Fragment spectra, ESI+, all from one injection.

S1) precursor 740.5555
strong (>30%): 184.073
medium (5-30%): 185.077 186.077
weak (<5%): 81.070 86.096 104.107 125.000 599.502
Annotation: Likely the lipid PC O-34:4 (C42H78NO7P, [M+H]+). Estimated probability 0.84. The spectrum may be mixed. tR 16.5 min. Collision energy 27.5.

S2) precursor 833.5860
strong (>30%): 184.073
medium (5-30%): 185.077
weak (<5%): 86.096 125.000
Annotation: [M+H]+ of PC 40:7, C48H82NO8P. What was isolated is the M+1 isotope of that ion. Estimated probability 0.93. tR 16.6 min. Collision energy 27.5.

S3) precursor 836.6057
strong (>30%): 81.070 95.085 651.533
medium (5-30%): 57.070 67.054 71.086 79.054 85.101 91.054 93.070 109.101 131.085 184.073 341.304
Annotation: By mass alone: 131.085 C10H11+, 109.101 C8H13+, 95.085 C7H11+, 93.070 C7H9+, 91.054 C7H7+, 85.101 C6H13+, 81.070 C6H9+, 79.054 C6H7+, 71.086 C5H11+, 67.054 C5H7+, 57.070 C4H9+. Commonly read as 91.054 (benzyl or tropylium), though other structures fit. The spectrum may be mixed. tR 16.6 min. Collision energy 27.5.

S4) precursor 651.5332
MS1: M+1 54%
strong (>30%): 57.070 [C4H9+] 67.054 [C5H7+] 71.086 [C5H11+] 79.054 [C6H7+] 81.070 [C6H9+] 85.101 [C6H13+] 91.054 [C7H7+] 93.070 [C7H9+] 95.085 [C7H11+] 105.070 [C8H9+] 109.101 [C8H13+] 119.085 [C9H11+] 131.085 [C10H11+] 651.533 [C43H71O4+ precursor]
Annotation: Best ion formula, uncertain: C43H71O4+. tR 16.6 min. Collision energy 27.5.

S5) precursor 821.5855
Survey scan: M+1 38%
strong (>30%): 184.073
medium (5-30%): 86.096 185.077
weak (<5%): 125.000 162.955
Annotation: Best ion formula, uncertain: C47H83NO8P+. tR 16.7 min. Collision energy 27.5.

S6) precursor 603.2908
strong (>30%): 67.054 [C5H7+] 69.070 [C5H9+] 81.070 [C6H9+] 83.085 [C6H11+] 95.085 [C7H11+] 97.101 [C7H13+] 109.101 [C8H13+] 111.117 [C8H15+] 121.101 [C9H13+] 135.117 [C10H15+] 155.010 [C3H8O5P+] 265.252 [C18H33O+] 269.226 [C20H29+] 287.236 [C20H31O+]
Annotation: A weak lead: LPI 20:4, C29H49O12P, [M+H-H2O]+. Estimated probability 0.55. The spectrum may be mixed. tR 16.7 min. Collision energy 27.5.

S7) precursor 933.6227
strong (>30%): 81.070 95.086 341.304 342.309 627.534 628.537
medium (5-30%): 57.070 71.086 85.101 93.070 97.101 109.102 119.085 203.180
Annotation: By mass alone: 119.085 C9H11+, 97.101 C7H13+, 95.086 C7H11+, 93.070 C7H9+, 85.101 C6H13+, 81.070 C6H9+, 71.086 C5H11+, 57.070 C4H9+. tR 16.7 min. Collision energy 27.5.

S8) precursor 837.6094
strong (>30%): 71.086 [C5H11+] 81.070 [C6H9+] 95.085 [C7H11+] 652.537
medium (5-30%): 57.070 [C4H9+] 67.054 [C5H7+] 79.054 [C6H7+] 85.101 [C6H13+] 91.054 [C7H7+] 93.070 [C7H9+] 109.101 [C8H13+] 119.085 [C9H11+] 131.085 [C10H11+] 184.073
Annotation: Composition C47H86N2O8P+; not identified further. This ion alone may not settle the call. Estimated probability 0.91. The spectrum may be mixed. tR 16.7 min. Collision energy 27.5.

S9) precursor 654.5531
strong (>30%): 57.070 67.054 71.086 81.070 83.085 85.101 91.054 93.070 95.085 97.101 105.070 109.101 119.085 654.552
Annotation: Best ion formula, uncertain: C43H73O4+. tR 16.7 min. Collision energy 27.5.

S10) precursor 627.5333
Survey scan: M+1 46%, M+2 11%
strong (>30%): 57.070 [C4H9+] 67.054 [C5H7+] 71.086 [C5H11+] 81.070 [C6H9+] 85.101 [C6H13+] 91.054 [C7H7+] 95.085 [C7H11+] 105.070 [C8H9+] 109.101 [C8H13+] 119.085 [C9H11+] 341.304 [C21H41O3+]
medium (5-30%): 83.085 [C6H11+] 97.101 [C7H13+] 133.101 [C10H13+]
Annotation: Best ion formula, uncertain: C41H71O4+. Estimated probability 0.51. tR 16.7 min. Collision energy 27.5.

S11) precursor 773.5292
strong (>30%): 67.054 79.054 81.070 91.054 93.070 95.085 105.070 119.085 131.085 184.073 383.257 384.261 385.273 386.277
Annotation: Best ion formula, uncertain: C45H75NO7P+. Class: Glycerophospholipids. What was isolated is the M+1 isotope of that ion. Estimated probability 0.83. tR 16.7 min. Collision energy 27.5.

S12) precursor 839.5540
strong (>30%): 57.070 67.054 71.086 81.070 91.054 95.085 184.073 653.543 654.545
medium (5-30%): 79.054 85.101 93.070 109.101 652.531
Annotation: By mass alone: 109.101 C8H13+, 95.085 C7H11+, 93.070 C7H9+, 91.054 C7H7+, 85.101 C6H13+, 81.070 C6H9+, 79.054 C6H7+, 71.086 C5H11+, 67.054 C5H7+, 57.070 C4H9+. Commonly read as 91.054 (benzyl or tropylium), though other structures fit. tR 16.7 min. Collision energy 27.5.

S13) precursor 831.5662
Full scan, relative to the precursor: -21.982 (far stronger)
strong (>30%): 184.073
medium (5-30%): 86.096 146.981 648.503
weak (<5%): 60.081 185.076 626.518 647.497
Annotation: Best ion formula, uncertain: C46H82NNaO8P+. What was isolated is the M+1 isotope of that ion. Estimated probability 0.67. tR 16.7 min. Collision energy 27.5.

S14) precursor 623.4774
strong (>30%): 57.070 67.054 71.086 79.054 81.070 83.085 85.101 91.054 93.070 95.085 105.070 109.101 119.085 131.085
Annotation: By mass alone: 131.085 C10H11+, 119.085 C9H11+, 109.101 C8H13+, 105.070 C8H9+, 95.085 C7H11+, 93.070 C7H9+, 91.054 C7H7+, 85.101 C6H13+, 83.085 C6H11+, 81.070 C6H9+, 79.054 C6H7+, 71.086 C5H11+, 67.054 C5H7+, 57.070 C4H9+. Commonly read as 91.054 (benzyl or tropylium), though other structures fit. The spectrum may be mixed. tR 16.7 min. Collision energy 27.5.

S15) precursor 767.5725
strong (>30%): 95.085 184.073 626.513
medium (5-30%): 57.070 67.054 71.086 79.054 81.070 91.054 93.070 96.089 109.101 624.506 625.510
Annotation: By mass alone: 109.101 C8H13+, 95.085 C7H11+, 93.070 C7H9+, 91.054 C7H7+, 81.070 C6H9+, 79.054 C6H7+, 71.086 C5H11+, 67.054 C5H7+, 57.070 C4H9+. Commonly read as 91.054 (benzyl or tropylium), though other structures fit. The spectrum may be mixed. tR 16.8 min. Collision energy 27.5.

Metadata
Instrument: Thermo Q Exactive Orbitrap
Study design: Heart lipidomics of wild type and CHCHD10 S55L heterozygous knock-in mice fed a control or high fat diet from in utero until 75 days. The study tests how high fat diet alters the heart lipid profile in mutant versus wild type mice.
This injection: run type: pooled QC; method: positive mode; genotype: CHCHD10 S55L Het; treatment: High Fat Diet; sample source: Heart
Dataset: Effect of high fat diet on heart lipidome in CHCHD10 mutant mice
Repository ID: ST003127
